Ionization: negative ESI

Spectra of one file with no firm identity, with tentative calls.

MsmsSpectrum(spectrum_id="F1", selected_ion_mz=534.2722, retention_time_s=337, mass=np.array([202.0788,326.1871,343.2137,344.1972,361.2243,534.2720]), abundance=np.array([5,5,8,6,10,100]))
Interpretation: Likely formula C29H37N5O5 ([M-H]-, ion C29H36N5O5-). Estimated probability 0.75.
Peaks:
- m/z 534.2720 C29H36N5O5- (precursor)
- m/z 361.2243 C19H29N4O3-
- m/z 344.1972 C19H26N3O3-
- m/z 343.2137 C19H27N4O2-
- m/z 326.1871 C19H24N3O2-

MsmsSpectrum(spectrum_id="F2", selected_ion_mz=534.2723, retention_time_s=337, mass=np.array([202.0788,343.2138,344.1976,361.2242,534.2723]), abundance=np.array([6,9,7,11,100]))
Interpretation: Likely formula C29H37N5O5 ([M-H]-, ion C29H36N5O5-). Estimated probability 0.75.
Peaks:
- m/z 534.2723 C29H36N5O5- (precursor)
- m/z 361.2242 C19H29N4O3-
- m/z 344.1976 C19H26N3O3-
- m/z 343.2138 C19H27N4O2-

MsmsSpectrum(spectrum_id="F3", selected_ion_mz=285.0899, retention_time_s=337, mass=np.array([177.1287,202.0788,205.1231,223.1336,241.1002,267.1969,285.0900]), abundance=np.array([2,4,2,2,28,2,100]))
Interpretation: Likely formula C14H19ClO4 ([M-H]-, ion C14H18ClO4-). A better scan would help confirm this. Estimated probability 0.77.
Peaks:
- m/z 285.0900 C14H18ClO4- (precursor)
- m/z 241.1002 C13H18ClO2-
- m/z 205.1231 C13H17O2-
- m/z 177.1287 C12H17O-

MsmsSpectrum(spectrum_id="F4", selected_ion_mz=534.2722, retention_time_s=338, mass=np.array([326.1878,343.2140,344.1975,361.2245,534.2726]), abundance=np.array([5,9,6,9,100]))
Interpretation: Likely formula C29H37N5O5 ([M-H]-, ion C29H36N5O5-). Estimated probability 0.75.
Peaks:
- m/z 534.2726 C29H36N5O5- (precursor)
- m/z 361.2245 C19H29N4O3-
- m/z 344.1975 C19H26N3O3-
- m/z 343.2140 C19H27N4O2-
- m/z 326.1878 C19H24N3O2-

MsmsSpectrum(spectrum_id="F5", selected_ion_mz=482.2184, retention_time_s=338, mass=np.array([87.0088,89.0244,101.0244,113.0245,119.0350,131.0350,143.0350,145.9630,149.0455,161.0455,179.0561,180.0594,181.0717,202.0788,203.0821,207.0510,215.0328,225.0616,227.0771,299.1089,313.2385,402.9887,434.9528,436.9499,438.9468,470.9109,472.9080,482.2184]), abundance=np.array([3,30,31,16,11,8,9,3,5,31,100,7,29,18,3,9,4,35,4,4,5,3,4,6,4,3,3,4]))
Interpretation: Ion formula probably C27H32NO7-. Estimated probability 0.58.
Peaks:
- m/z 482.2184 C27H32NO7- (precursor)
- m/z 207.0510 C7H11O7-
- m/z 181.0717 C6H13O6-
- m/z 179.0561 C6H11O6-
- m/z 161.0455 C6H9O5-
- m/z 149.0455 C5H9O5-
- m/z 143.0350 C6H7O4-
- m/z 131.0350 C5H7O4-
- m/z 119.0350 C4H7O4-
- m/z 113.0245 C5H5O3-
- m/z 101.0244 C4H5O3-
- m/z 89.0244 C3H5O3-

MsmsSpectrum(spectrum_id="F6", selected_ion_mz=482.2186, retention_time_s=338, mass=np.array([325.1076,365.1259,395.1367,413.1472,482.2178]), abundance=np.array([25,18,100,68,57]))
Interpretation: Ion formula probably C27H32NO7-. Estimated probability 0.57.
Peaks:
- m/z 482.2178 C27H32NO7- (precursor)
- m/z 413.1472 C22H23NO7-•
- m/z 395.1367 C22H21NO6-•
- m/z 365.1259 C21H19NO5-•
- m/z 325.1076 C19H17O5-

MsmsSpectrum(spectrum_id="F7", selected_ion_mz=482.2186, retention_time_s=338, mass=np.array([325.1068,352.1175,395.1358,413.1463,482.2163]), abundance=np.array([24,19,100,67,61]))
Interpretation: Ion formula probably C27H32NO7-.

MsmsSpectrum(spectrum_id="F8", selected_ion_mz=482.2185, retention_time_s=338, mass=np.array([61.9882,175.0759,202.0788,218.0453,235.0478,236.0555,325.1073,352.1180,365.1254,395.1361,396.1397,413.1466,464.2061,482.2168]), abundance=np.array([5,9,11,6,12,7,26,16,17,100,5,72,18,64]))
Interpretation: Likely formula C27H33NO7 ([M-H]-, ion C27H32NO7-).

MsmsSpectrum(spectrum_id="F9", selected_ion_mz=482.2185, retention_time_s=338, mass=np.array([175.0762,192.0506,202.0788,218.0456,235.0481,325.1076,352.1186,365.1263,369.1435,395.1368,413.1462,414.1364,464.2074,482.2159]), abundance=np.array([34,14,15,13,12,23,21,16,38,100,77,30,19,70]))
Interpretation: Likely formula C27H33NO7 ([M-H]-, ion C27H32NO7-). Estimated probability 0.81.
Peaks:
- m/z 482.2159 C27H32NO7- (precursor)
- m/z 464.2074 C27H30NO6-
- m/z 395.1368 C22H21NO6-•
- m/z 365.1263 C21H19NO5-•
- m/z 352.1186 C20H18NO5-
- m/z 325.1076 C19H17O5-
- m/z 235.0481 C11H9NO5-•
- m/z 218.0456 C11H8NO4-
- m/z 192.0506 C6H10NO6-
- m/z 175.0762 C11H11O2-

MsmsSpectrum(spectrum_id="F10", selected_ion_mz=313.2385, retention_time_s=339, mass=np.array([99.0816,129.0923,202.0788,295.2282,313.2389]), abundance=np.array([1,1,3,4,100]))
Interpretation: A weak lead: FA 18:1;O2, C18H34O4, [M-H]-. Estimated probability 0.51.
Peaks:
- m/z 313.2389 C18H33O4- (precursor)
- m/z 295.2282 C18H31O3-
- m/z 129.0923 C7H13O2-
- m/z 99.0816 C6H11O-

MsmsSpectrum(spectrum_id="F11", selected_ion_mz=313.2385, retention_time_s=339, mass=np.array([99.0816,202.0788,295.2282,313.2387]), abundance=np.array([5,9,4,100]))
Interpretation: Likely formula C18H34O4 ([M-H]-, ion C18H33O4-). Estimated probability 0.89.
Peaks:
- m/z 313.2387 C18H33O4- (precursor)
- m/z 295.2282 C18H31O3-
- m/z 99.0816 C6H11O-

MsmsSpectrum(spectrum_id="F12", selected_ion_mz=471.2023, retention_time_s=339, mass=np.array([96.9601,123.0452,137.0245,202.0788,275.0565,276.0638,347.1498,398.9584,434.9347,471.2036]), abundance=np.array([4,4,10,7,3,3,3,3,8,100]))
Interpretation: Ion formula probably C26H31O8-. A better scan would help confirm this. Estimated probability 0.88.
Peaks:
- m/z 471.2036 C26H31O8- (precursor)
- m/z 347.1498 C19H23O6-
- m/z 276.0638 C14H12O6-•
- m/z 275.0565 C14H11O6-
- m/z 137.0245 C7H5O3-
- m/z 123.0452 C7H7O2-

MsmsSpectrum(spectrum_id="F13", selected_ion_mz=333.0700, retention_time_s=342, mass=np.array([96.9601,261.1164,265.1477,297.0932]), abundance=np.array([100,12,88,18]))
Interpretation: Ion formula probably C12H23Cl2O4S-. Estimated probability 0.51.
Peaks:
- m/z 297.0932 C12H22ClO4S-
- m/z 96.9601 HO4S-

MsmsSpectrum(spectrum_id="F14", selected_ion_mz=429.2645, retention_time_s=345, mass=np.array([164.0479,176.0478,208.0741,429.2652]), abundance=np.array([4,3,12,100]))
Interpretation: Likely formula C26H38O5 ([M-H]-, ion C26H37O5-). A better scan would help confirm this. Estimated probability 0.79.
Peaks:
- m/z 429.2652 C26H37O5- (precursor)
- m/z 208.0741 C11H12O4-•
- m/z 176.0478 C10H8O3-•
- m/z 164.0479 C9H8O3-•
Possible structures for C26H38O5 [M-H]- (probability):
- COC(=O)C1=C(C)C(C)(CC=C(C)CCC=C(C)CCC2OC2(C)C)C(=O)C(C)=C1O 0.18
- C=C1CCC(O)C(C)(C)C1CCC(C)=CCC1(C)C(=O)C(C)=C(O)C(C(=O)OC)=C1C 0.17
- Simplicissin, COC(=O)C1=C(C)C2(C)CC3(OC2=C(C)C1=O)C(C)CCC1C(C)(C)C(O)CCC13C 0.03
- COC(=O)C1=C(O)C(C)(CC=C(C)CCC=C(C)CCC2OC2(C)C)C(=O)C(C)=C1C 0.03
- something else 0.59

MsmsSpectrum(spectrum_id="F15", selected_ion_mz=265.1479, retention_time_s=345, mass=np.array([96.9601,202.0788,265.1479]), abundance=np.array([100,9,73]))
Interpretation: Likely formula C12H26O4S ([M-H]-, ion C12H25O4S-). A better scan would help confirm this. Estimated probability 0.89.
Peaks:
- m/z 265.1479 C12H25O4S- (precursor)
- m/z 96.9601 HO4S-
Possible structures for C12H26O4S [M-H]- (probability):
- Dodecyl sulfate, CCCCCCCCCCCCOS(=O)(=O)O 0.30
- 10-methylundecyl hydrogen sulfate, CC(C)CCCCCCCCCOS(=O)(=O)O 0.04
- dodecan-5-yl hydrogen sulfate, CCCCCCCC(CCCC)OS(=O)(=O)O 0.03
- 2-methylundecyl hydrogen sulfate, CCCCCCCCCC(C)COS(=O)(=O)O 0.03
- dodecan-6-yl hydrogen sulfate, CCCCCCC(CCCCC)OS(=O)(=O)O 0.03
- something else 0.57

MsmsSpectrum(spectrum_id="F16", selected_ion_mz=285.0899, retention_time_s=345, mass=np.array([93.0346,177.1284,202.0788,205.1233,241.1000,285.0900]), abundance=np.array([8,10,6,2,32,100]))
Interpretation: Likely formula C14H19ClO4 ([M-H]-, ion C14H18ClO4-). Estimated probability 0.82.
Peaks:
- m/z 285.0900 C14H18ClO4- (precursor)
- m/z 241.1000 C13H18ClO2-
- m/z 205.1233 C13H17O2-
- m/z 177.1284 C12H17O-
- m/z 93.0346 C6H5O-
Possible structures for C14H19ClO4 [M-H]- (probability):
- CCCCCCCc1cc(O)c(Cl)c(O)c1C(=O)O (in silico) 0.06
- CCCCCCCc1c(Cl)c(O)cc(O)c1C(=O)O (in silico) 0.05
- something else 0.89

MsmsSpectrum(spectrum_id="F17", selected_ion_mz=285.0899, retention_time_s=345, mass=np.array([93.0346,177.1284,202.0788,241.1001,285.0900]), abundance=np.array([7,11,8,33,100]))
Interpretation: Likely formula C14H19ClO4 ([M-H]-, ion C14H18ClO4-). Estimated probability 0.82.
Peaks:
- m/z 285.0900 C14H18ClO4- (precursor)
- m/z 241.1001 C13H18ClO2-
- m/z 177.1284 C12H17O-
- m/z 93.0346 C6H5O-
Possible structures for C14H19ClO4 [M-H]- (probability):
- CCCCCCCc1cc(O)c(Cl)c(O)c1C(=O)O (in silico) 0.06
- CCCCCCCc1c(Cl)c(O)cc(O)c1C(=O)O (in silico) 0.05
- something else 0.89

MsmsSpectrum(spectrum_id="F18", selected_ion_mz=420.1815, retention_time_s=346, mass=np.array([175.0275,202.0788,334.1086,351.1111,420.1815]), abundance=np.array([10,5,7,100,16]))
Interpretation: Likely formula C25H27NO5 ([M-H]-, ion C25H26NO5-). Estimated probability 0.88.
Peaks:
- m/z 420.1815 C25H26NO5- (precursor)
- m/z 351.1111 C20H17NO5-•
- m/z 334.1086 C20H16NO4-
- m/z 175.0275 C9H5NO3-•

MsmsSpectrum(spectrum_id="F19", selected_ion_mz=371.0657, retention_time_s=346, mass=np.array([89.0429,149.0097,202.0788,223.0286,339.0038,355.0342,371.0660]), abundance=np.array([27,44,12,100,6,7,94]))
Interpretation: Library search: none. Tentative formulas, best first: C16H20ClN2O2S2- 0.28.
